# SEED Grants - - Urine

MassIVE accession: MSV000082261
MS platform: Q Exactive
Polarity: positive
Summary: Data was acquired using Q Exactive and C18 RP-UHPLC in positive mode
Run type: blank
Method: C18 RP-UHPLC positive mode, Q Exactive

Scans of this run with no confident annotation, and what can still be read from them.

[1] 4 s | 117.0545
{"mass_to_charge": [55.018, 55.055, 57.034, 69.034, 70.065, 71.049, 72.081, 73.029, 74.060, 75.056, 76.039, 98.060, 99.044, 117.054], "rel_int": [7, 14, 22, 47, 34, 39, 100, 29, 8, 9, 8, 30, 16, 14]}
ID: Precursor loses H2O to 99.044, CH2O2 to 71.049, C2H4O2 to 57.034. Small ions: 99.044 C5H7O2+, 76.039 C2H6NO2+, 75.056 C2H7N2O+, 73.029 C3H5O2+, 71.049 C4H7O+, 69.034 C4H5O+, 57.034 C3H5O+, 55.055 C4H7+, 55.018 C3H3O+.

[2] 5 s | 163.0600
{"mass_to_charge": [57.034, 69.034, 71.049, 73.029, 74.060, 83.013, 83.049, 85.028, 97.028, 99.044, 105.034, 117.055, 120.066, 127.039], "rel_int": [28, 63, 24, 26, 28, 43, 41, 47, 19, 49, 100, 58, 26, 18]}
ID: The ion is C6H11O5+. Confidence 0.99.
Peak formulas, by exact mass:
  127.039 C6H7O3+
  117.055 C5H9O3+
  99.044 C5H7O2+
  97.028 C5H5O2+
  85.028 C4H5O2+
  83.049 C5H7O+
  83.013 C4H3O2+
  73.029 C3H5O2+
  71.049 C4H7O+
  69.034 C4H5O+
  57.034 C3H5O+

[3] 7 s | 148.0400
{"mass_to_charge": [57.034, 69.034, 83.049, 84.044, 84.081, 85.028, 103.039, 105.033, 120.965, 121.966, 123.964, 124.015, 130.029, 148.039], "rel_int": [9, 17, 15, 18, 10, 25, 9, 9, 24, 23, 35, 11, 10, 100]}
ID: Precursor loses H2O to 130.029, HNCO to 105.033. Small ions: 84.044 C4H6NO+, 83.049 C5H7O+, 69.034 C4H5O+. Commonly read as 84.044 (glutamate or glutamine fragment), though other structures fit.

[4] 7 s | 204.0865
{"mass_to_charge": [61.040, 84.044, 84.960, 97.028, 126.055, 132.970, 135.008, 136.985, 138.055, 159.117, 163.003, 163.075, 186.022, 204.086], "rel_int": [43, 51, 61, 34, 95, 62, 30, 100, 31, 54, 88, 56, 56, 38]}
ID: Tentative composition C8H14NO5+. Much of the strong signal is not assigned to this ion.

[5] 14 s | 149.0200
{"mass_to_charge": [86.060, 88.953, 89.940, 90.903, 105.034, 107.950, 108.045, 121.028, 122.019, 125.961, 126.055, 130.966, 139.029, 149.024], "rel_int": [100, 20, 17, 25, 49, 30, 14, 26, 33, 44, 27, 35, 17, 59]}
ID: Unassigned.

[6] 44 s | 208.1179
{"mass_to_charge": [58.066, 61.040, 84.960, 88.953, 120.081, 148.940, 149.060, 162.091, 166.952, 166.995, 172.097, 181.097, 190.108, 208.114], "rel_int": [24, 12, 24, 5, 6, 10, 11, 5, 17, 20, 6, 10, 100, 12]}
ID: C8H18NO5+; most likely C8H17NO5 as [M+H]+. No structure assigned. Confidence 0.87.
Peak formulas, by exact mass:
  190.108 C8H16NO4+
  172.097 C8H14NO3+
  58.066 C3H8N+

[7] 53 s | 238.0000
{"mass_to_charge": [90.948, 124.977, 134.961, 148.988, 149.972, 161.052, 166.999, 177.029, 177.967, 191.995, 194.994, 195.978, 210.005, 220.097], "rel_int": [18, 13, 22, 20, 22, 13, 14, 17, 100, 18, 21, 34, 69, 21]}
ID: Reads as inorganic or metal-containing ion. Confidence 0.80.

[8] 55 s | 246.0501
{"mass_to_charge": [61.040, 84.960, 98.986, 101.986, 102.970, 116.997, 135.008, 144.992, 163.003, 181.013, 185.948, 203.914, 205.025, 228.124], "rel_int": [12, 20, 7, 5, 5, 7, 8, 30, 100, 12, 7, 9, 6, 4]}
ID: Ranked ion formulas (unconfirmed): C7H14NNaO5P+ (58% of fragment height).

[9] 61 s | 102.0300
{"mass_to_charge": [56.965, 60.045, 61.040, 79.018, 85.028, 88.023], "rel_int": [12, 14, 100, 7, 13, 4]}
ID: Small ions: 85.028 C4H5O2+.

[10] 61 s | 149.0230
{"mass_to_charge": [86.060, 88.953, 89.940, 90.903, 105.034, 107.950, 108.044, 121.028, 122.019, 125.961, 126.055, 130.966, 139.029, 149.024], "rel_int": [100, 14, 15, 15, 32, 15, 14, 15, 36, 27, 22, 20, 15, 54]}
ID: Precursor loses CO to 121.028, CO2 to 105.034. Small ions: 86.060 C4H8NO+.

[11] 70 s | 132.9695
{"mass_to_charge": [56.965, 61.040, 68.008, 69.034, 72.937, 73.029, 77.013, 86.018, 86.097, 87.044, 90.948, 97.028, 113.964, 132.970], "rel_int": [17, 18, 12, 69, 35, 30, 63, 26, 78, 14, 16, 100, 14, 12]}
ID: Unknown.

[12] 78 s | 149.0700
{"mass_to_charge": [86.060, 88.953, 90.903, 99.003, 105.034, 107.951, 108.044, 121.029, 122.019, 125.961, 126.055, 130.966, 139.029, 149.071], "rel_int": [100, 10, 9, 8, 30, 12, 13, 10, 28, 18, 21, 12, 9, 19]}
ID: C8H9N2O+; most likely C8H8N2O as [M+H]+. No structure assigned.

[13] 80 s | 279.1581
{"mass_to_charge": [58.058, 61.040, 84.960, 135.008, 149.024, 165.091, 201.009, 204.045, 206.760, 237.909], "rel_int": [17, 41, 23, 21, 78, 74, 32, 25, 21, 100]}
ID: Tentative composition C16H23O4+.

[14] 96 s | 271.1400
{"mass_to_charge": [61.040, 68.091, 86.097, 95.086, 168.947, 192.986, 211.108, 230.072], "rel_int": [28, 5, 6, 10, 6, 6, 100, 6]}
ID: Ranked ion formulas (unconfirmed): C11H19N4O4+ (68% of fragment height). Top candidate: [M+H]+ of C11H18N4O4. If C11H19N4O4+: assigned ions: 211.108 C10H15N2O3+, 95.086 C7H11+, 86.097 C5H12N+.

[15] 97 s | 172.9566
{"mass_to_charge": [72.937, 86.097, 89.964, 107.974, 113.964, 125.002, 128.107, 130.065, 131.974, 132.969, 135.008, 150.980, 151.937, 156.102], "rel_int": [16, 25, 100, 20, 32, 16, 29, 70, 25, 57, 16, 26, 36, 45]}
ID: No annotation.
